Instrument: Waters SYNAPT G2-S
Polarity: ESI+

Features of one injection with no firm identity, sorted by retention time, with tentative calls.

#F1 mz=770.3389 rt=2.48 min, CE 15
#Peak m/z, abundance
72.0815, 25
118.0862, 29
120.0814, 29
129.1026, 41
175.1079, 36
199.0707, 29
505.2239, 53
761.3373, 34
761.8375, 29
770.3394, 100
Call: No formula scored well. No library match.

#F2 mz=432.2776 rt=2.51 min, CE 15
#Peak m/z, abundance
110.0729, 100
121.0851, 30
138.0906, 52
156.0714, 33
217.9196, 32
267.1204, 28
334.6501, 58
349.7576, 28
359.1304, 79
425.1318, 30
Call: Best ion formula, uncertain: C18H42NO10+. Another ion of the same compound would help confirm this. Much of the strong signal is not assigned to this ion.

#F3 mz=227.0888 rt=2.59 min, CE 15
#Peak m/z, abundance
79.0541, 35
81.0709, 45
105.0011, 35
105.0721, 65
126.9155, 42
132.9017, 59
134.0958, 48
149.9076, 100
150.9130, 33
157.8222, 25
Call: No formula scored well. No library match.

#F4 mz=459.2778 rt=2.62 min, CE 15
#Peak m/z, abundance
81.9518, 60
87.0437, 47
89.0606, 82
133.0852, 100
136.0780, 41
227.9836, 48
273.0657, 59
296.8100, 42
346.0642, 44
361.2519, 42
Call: No formula scored well. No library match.

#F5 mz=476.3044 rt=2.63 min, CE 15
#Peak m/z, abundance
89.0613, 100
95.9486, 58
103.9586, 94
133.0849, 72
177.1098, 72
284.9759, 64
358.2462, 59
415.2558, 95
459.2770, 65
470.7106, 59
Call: Best ion formula, uncertain: C20H46NO11+. Much of the strong signal is not assigned to this ion.

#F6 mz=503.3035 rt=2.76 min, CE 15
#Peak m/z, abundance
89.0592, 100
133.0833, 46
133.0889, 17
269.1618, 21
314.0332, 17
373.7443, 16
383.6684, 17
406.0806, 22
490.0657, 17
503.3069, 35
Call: [M+H]+ of C22H46O12, probably undecaethylene glycol, OCCOCCOCCOCCOCCOCCOCCOCCOCCOCCOCCO. Much of the strong signal is not assigned to this ion.

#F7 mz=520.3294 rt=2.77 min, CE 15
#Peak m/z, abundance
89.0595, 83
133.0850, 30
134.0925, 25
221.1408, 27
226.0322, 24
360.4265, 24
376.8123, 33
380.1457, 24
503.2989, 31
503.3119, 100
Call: Best ion formula, uncertain: C22H50NO12+. Much of the strong signal is not assigned to this ion.

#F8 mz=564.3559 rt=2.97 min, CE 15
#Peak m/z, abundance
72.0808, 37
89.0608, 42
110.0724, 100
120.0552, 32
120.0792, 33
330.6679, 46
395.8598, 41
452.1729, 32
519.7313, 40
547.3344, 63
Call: Best ion formula, uncertain: C24H54NO13+. This scan alone may not settle the call. Much of the strong signal is not assigned to this ion.

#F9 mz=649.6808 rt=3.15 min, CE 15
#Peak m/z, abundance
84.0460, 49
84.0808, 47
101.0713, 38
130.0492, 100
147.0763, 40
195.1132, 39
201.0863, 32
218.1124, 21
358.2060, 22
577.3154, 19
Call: Reads as multiply charged ion. Another ion of the same compound would help confirm this. The spectrum may be mixed.

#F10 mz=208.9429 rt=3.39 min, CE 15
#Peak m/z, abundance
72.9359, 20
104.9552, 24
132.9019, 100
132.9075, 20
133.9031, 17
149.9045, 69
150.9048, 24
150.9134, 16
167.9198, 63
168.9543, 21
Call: Reads as inorganic or metal-containing ion. This scan alone may not settle the call.

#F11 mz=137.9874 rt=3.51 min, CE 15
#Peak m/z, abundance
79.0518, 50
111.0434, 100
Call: Reads as inorganic or metal-containing ion. This scan alone may not settle the call.

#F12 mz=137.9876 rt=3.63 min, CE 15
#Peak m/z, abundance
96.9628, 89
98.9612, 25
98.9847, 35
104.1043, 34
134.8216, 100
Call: Reads as inorganic or metal-containing ion. This scan alone may not settle the call.

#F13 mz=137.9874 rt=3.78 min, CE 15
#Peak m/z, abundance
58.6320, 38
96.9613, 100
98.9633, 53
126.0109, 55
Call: Reads as inorganic or metal-containing ion. This scan alone may not settle the call.

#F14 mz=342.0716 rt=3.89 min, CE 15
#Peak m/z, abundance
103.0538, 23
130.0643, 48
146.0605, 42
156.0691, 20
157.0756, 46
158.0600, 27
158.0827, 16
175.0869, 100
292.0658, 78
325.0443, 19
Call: Likely formula C17H15N3OS2 ([M+H]+, ion C17H16N3OS2+). Likely class: Benzothiazoles.
Peak formulas, by exact mass: 292.0658 = C17H12N2OS+•; 175.0869 = C10H11N2O+; 158.0600 = C10H8NO+; 157.0756 = C10H9N2+; 156.0691 = C10H8N2+•; 146.0605 = C9H8NO+; 130.0643 = C9H8N+; 103.0538 = C8H7+

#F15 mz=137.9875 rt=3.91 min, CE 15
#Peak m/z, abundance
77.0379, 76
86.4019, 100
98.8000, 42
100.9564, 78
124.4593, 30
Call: Reads as inorganic or metal-containing ion. This scan alone may not settle the call.

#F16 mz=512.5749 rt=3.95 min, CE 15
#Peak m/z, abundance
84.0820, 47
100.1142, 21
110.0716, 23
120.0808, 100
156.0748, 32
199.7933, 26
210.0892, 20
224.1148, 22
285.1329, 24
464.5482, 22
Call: Reads as multiply charged ion. Another ion of the same compound would help confirm this. The spectrum may be mixed.

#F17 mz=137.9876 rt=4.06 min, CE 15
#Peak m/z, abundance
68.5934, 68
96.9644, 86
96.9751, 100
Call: Reads as inorganic or metal-containing ion. This scan alone may not settle the call.

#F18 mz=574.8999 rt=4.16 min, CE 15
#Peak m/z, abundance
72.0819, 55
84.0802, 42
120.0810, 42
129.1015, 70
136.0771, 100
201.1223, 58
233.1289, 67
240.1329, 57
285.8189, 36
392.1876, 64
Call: No formula scored well. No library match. The spectrum may be mixed.

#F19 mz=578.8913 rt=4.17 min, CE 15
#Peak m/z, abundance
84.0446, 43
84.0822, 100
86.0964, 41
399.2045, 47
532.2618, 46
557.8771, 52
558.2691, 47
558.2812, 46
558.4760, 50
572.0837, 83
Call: No formula scored well. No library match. The spectrum may be mixed.

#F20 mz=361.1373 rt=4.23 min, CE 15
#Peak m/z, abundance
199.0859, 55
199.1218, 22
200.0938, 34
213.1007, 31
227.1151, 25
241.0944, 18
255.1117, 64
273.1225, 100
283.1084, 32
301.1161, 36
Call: Likely formula C18H20N2O6 ([M+H]+, ion C18H21N2O6+).
Peak formulas, by exact mass: 283.1084 = C16H15N2O3+ (C2H6O3 lost); 273.1225 = C15H17N2O3+ (C3H4O3 lost); 255.1117 = C15H15N2O2+; 241.0944 = C11H15NO5+•; 227.1151 = C11H17NO4+•; 213.1007 = C10H15NO4+•; 200.0938 = C12H12N2O+•; 199.0859 = C12H11N2O+

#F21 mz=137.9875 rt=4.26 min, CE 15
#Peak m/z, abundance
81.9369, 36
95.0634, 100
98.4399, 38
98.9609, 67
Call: Reads as inorganic or metal-containing ion. This scan alone may not settle the call.

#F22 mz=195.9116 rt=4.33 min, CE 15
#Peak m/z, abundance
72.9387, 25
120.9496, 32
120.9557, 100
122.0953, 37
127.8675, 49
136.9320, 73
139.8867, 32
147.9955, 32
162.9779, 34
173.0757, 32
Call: Reads as inorganic or metal-containing ion. This scan alone may not settle the call.

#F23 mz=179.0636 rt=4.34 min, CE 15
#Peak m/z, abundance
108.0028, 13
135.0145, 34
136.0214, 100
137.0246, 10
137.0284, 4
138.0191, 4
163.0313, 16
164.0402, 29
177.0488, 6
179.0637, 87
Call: Tentatively N,N-dimethyl-1,3-benzothiazol-2-amine, CN(C)c1nc2ccccc2s1 (C9H10N2S, [M+H]+).
Possible structures for C9H10N2S [M+H]+ (probability): 0.66 N,N-dimethyl-1,3-benzothiazol-2-amine, CN(C)c1nc2ccccc2s1; 0.34 something else
Peak formulas, by exact mass: 179.0637 = C9H11N2S+ (precursor); 164.0402 = C8H8N2S+•; 136.0214 = C7H6NS+ (C2H5N lost); 135.0145 = C7H5NS+•; 108.0028 = C6H4S+•

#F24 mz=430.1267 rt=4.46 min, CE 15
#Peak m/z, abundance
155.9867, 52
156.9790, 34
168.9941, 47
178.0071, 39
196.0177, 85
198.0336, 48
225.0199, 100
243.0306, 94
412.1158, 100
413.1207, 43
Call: Likely iron adduct ion: FeC18H30O8+.

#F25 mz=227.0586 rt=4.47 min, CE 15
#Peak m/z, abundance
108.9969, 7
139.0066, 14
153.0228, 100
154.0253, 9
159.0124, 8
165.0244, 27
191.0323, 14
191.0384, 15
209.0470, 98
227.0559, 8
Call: Likely calcium adduct ion: CaC9H15O4+.

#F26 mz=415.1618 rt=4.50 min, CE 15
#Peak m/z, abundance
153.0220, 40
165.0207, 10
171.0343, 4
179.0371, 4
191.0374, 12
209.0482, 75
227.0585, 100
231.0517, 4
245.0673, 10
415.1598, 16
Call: Reads as metal adduct ion.

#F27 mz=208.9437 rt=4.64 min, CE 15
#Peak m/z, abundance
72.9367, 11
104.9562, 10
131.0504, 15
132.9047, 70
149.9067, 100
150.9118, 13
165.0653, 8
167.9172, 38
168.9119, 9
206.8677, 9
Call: Reads as inorganic or metal-containing ion.

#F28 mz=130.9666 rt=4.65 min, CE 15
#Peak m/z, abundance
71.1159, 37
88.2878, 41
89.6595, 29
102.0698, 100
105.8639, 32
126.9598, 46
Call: Reads as inorganic or metal-containing ion. This scan alone may not settle the call.

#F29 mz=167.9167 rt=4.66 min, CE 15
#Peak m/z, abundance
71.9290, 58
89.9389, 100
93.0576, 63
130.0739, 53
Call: Reads as inorganic or metal-containing ion. This scan alone may not settle the call.

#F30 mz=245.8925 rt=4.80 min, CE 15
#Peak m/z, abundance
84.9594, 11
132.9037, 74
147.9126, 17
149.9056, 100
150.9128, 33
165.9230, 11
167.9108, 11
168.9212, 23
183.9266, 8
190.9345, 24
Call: Reads as inorganic or metal-containing ion.

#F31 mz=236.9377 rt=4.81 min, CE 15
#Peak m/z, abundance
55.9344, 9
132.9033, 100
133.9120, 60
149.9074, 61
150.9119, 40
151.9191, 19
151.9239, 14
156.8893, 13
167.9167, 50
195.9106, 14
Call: Reads as inorganic or metal-containing ion.

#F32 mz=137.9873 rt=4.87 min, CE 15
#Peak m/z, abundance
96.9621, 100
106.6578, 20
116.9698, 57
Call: Reads as inorganic or metal-containing ion. This scan alone may not settle the call.

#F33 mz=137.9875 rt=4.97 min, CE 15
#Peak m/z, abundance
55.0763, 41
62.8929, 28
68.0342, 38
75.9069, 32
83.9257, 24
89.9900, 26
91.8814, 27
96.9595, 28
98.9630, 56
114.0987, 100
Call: Reads as inorganic or metal-containing ion. This scan alone may not settle the call.

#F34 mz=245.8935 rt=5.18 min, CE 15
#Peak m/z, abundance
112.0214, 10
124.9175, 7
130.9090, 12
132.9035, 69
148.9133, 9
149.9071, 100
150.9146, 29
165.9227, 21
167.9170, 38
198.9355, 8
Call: Reads as inorganic or metal-containing ion.
